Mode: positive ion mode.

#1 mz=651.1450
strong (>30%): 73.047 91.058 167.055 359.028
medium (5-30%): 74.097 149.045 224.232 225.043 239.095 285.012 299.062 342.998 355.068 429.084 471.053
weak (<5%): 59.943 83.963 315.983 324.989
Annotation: Likely siloxane background ion. Confidence 0.95. tR 13.0 min.

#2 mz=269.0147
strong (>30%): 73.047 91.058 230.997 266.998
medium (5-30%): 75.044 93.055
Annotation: No confident formula. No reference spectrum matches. tR 16.1 min.

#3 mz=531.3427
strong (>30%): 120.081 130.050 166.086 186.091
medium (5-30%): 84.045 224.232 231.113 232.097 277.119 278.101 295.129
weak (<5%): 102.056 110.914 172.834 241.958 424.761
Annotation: Assigned ions: 232.097 C13H14NO3+, 186.091 C12H12NO+, 166.086 C9H12NO2+, 130.050 C5H8NO3+, 120.081 C8H10N+, 84.045 C4H6NO+. Tentative composition C30H47N2O6+. Confidence 0.82. tR 11.9 min.

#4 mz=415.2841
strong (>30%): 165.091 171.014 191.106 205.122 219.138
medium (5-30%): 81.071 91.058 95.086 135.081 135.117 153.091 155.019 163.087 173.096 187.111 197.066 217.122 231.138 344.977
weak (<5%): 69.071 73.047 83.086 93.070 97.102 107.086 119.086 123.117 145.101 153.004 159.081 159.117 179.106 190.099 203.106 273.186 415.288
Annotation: Main product ions: 219.138 C14H19O2+, 217.122 C14H17O2+, 205.122 C13H17O2+, 191.106 C12H15O2+, 165.091 C10H13O2+, 135.081 C9H11O+. Ion C26H39O4+, likely [M+H]+ of C26H38O4; structure open. Confidence 0.81. tR 12.0 min.
Ranked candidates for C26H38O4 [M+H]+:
- 11'-Carboxy-alpha-tocotrienol, CC(=CCCC1(C)CCc2c(C)c(O)c(C)c(C)c2O1)CCC=C(C)CCC(=O)O 14%
- not listed 86%

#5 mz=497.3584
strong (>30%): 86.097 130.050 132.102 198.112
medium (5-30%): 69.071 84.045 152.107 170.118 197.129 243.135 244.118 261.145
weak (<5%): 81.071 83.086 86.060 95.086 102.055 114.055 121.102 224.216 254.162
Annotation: Fragment formulas: 198.112 C10H16NO3+, 132.102 C6H14NO2+, 130.050 C5H8NO3+, 86.097 C5H12N+. Tentative composition C27H49N2O6+. Class: Carboxylic acids and derivatives. Confidence 0.72. tR 11.8 min.

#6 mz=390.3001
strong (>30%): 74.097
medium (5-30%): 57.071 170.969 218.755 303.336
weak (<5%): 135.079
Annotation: Assigned ions: 74.097 C4H12N+, 57.071 C4H9+. Tentative composition C24H40NO3+. Confidence 0.77. tR 11.9 min.

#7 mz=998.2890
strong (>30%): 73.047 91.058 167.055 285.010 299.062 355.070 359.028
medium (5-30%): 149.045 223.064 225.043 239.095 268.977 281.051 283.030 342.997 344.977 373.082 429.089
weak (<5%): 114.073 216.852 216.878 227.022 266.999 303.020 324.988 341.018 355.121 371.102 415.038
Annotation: Likely siloxane background ion. Confidence 0.95. tR 13.7 min.

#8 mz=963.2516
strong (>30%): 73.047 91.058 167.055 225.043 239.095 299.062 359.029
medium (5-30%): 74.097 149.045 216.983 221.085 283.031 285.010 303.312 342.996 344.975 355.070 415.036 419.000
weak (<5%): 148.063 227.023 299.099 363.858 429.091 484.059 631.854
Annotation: Likely siloxane background ion. Confidence 0.95. tR 12.3 min.

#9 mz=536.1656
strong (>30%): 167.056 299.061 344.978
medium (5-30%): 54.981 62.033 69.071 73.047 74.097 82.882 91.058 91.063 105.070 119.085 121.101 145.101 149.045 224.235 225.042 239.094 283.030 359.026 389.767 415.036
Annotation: Likely siloxane background ion. Confidence 0.95. tR 12.8 min.

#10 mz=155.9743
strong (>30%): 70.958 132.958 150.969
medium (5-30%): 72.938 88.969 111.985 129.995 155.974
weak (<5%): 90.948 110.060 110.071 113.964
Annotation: Likely inorganic or metal-containing ion. Confidence 0.80. tR 16.3 min.

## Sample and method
Organism: Synechococcus elongatus PCC 7942
Instrument: Q Exactive HF
Extract: solid phase extraction
Setting: shaking flask culture
Material: culture supernatant
Data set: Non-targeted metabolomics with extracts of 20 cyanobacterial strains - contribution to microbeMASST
